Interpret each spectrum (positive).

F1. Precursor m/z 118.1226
44.0502 999 C2H6N+ loss of C4H10O
45.0343 396 C2H5O+ loss of C4H11N
46.0655 141 C2H8N+ loss of C4H8O
55.9333 22
56.0490 23
57.0566 54
58.0656 235 C3H8N+ loss of C3H8O
59.0740 92
59.9302 195
67.9356 121
71.9291 28
72.0812 520 C4H10N+ loss of C2H6O
72.9373 63
73.9367 22
74.0968 220 C4H12N+ loss of C2H4O
76.9329 126
98.0949 13
100.1114 199 C6H14N+ loss of H2O
118.1212 218 precursor
What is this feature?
Likely N,N-Diethylethanolamine, CCN(CC)CCO (C6H15NO, [M+H]+). Estimated probability 0.76.
Candidates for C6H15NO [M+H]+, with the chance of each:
N,N-Diethylethanolamine, CCN(CC)CCO (0.76)
something else (0.24)

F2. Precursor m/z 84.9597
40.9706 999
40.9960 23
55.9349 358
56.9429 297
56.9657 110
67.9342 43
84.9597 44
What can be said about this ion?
Reads as inorganic or metal-containing ion. Estimated probability 0.80.

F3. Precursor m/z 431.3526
43.0546 108 C3H7+
57.0706 354 C4H9+
69.0716 103
71.0863 394 C5H11+
81.0698 156 C6H9+
83.0869 138
85.1013 136 C6H13+
90.9776 130
97.1007 123 C7H13+
119.0870 141
123.1163 175 C9H15+
151.0746 251 C9H11O2+
165.0559 138
165.0916 249 C10H13O2+
167.0698 999 C9H11O3+
179.0690 126 C10H11O3+
181.0861 150 C10H13O3+
193.0860 202 C11H13O3+
207.1011 341 C12H15O3+
207.1200 172
413.3419 108 C28H45O2+ loss of H2O
431.3531 439 precursor
What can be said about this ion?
Ion C28H47O3+, likely [M+H]+ of C28H46O3; structure open. Estimated probability 0.72.
Candidates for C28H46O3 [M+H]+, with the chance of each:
CC(=CCC1=C(O)C(C)=C(C)C(=O)C1=O)CCCC(C)CCCC(C)CCCC(C)C (0.25)
CC1=C(C)C2=C(CCC(C)(CCCC(C)CCCC(C)CCCC(C)C)O2)C(=O)C1=O (0.19)
2-hexadecyl-2,7,8-trimethyl-3,4-dihydrochromene-5,6-dione, CCCCCCCCCCCCCCCCC1(C)CCC2=C(O1)C(C)=C(C)C(=O)C2=O (0.03)
something else (0.53)

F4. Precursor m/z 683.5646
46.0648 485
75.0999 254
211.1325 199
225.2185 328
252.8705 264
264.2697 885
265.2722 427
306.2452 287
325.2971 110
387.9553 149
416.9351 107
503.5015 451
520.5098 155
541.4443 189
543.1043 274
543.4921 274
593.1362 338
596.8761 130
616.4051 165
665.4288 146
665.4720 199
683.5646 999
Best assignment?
Precursor loses C6H12O6 to 503.5015. By mass alone: 46.0648 C2H8N+.

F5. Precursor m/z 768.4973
57.0691 20 C4H9+
86.0969 68
109.1003 21 C8H13+
133.0997 13
162.9552 152
163.1439 12
184.0719 58 C9H12O4+•
282.2761 17
310.3084 25
341.2975 14
361.2762 22
366.2575 14
430.2676 11
437.3821 13
585.4294 22
585.4561 11
627.5256 15
644.4764 12
709.4186 351 C31H65O17+ loss of C3H9N
710.4180 43 C30H64NO17+ loss of C4H10
752.5210 31
768.4918 999 precursor
Annotation?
Ion formula probably C34H74NO17+. This spectrum alone may not be enough to confirm it. Estimated probability 0.51.

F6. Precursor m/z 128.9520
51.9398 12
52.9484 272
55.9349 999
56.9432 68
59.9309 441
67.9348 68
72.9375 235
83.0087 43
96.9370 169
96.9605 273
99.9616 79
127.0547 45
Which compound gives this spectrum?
Reads as inorganic or metal-containing ion. Estimated probability 0.80.

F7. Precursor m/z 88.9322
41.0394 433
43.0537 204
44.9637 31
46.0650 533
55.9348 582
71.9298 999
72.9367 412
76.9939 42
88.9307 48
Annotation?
Probably not a sample metabolite as such: iron adduct ion, FeHO2+. Estimated probability 0.97.

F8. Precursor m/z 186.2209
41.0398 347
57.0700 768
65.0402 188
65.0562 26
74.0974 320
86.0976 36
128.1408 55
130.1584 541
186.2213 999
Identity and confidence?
Precursor loses C4H8 to 130.1584. By mass alone: 130.1584 C8H20N+, 57.0700 C4H9+.

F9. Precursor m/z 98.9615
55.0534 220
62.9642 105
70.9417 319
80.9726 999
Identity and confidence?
Reads as inorganic or metal-containing ion. Estimated probability 0.80.

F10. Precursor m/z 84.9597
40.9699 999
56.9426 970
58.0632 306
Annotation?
Reads as inorganic or metal-containing ion. A better scan would help confirm this. Estimated probability 0.78.

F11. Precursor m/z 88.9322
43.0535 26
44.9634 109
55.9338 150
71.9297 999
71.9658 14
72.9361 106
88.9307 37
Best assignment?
Reads as inorganic or metal-containing ion. Estimated probability 0.80.

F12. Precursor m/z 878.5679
86.0963 102 C5H12N+
91.0528 16
106.0724 11
133.0988 9
135.0641 7
146.9805 82
184.0761 11 C12H10NO+
387.2852 8
489.2310 15
518.9810 9
575.4913 5
623.5000 18
695.4981 137
696.4719 9
696.5121 15
790.5673 8
804.5098 5
804.5463 26 C50H77O6P+•
810.5731 8
819.4908 228 C47H73NaO8P+ loss of C3H9N
820.4869 39 C46H72NNaO8P+ loss of C4H10
878.5648 999 precursor
Identity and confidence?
Probably PC 42:9, C50H82NO8P, as [M+Na]+. Estimated probability 0.89.

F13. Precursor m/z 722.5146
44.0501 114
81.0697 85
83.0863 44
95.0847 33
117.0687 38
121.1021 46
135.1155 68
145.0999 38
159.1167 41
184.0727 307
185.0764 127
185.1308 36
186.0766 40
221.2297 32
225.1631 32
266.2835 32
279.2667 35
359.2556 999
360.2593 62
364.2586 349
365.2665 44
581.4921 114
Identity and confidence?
Composition C41H73NO7P+; not identified further.

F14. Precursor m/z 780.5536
86.0954 35 C5H12N+
119.0862 81 C9H11+
146.9823 206
184.0738 242 C5H15NO4P+
184.2099 16
225.1638 35 C17H21+
385.2719 19 C18H42O6P+
571.5226 52 C42H67+
575.5016 131 C37H67O4+
597.4871 59 C39H65O4+ loss of C5H14NO4P
598.4924 44
601.5098 53
623.4893 66
639.5125 67
721.4750 285
722.4802 56
747.4864 14
748.5334 35
753.5776 69
754.5940 57
755.0997 15
780.5482 999 precursor
Which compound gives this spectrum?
Ion formula probably C44H79NO8P+. Estimated probability 0.58.

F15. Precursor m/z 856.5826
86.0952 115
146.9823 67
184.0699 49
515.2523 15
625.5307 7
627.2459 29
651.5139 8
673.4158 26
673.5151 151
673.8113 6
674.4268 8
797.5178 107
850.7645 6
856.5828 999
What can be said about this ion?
Ion formula probably C48H84NNaO8P+. A better scan would help confirm this.

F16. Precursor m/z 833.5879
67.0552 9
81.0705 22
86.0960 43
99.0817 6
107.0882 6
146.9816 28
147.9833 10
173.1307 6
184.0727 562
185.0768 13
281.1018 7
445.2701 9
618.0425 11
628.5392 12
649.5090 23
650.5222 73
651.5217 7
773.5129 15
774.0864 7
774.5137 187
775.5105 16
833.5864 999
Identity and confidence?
Precursor loses C3H9N to 774.5137. By mass alone: 86.0960 C5H12N+.

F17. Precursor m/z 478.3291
69.0698 24 C5H9+
83.0858 77 C6H11+
86.0954 201 C5H12N+
125.0009 166
163.0177 47
184.0700 23
419.2552 44 C21H40O6P+ loss of C3H9N
420.2535 59
478.3297 999 precursor
Annotation?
Composition C24H49NO6P+; not identified further. A better scan would help confirm this. Estimated probability 0.96.

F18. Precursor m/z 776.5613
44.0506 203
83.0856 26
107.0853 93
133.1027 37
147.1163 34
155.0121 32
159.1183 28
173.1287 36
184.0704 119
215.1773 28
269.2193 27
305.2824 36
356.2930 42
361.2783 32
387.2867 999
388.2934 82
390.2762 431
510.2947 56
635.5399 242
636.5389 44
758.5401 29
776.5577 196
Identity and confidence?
Precursor loses C2H8NO4P to 635.5399. By mass alone: 107.0853 C8H11+.

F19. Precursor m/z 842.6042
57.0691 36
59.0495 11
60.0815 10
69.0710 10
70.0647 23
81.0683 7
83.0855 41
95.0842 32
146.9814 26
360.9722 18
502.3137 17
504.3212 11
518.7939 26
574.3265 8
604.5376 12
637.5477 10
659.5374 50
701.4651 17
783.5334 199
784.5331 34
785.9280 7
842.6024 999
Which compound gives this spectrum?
Ion formula probably C48H86NNaO7P+. A better scan would help confirm this.

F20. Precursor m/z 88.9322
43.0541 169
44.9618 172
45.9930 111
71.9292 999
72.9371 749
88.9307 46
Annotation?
Reads as inorganic or metal-containing ion. Estimated probability 0.80.

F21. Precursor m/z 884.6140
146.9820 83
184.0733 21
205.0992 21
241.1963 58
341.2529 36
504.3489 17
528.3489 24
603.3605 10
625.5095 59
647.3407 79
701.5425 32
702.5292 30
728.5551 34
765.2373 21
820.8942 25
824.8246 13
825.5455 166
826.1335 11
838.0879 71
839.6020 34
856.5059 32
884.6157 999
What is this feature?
Ion formula probably C50H88NNaO8P+.

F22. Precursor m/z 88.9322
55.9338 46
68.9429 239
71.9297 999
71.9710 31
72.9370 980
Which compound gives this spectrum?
Reads as inorganic or metal-containing ion. Estimated probability 0.80.

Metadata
Source: Homo sapiens
Mass spectrometer: 6545 Q-TOF LC/MS
Study: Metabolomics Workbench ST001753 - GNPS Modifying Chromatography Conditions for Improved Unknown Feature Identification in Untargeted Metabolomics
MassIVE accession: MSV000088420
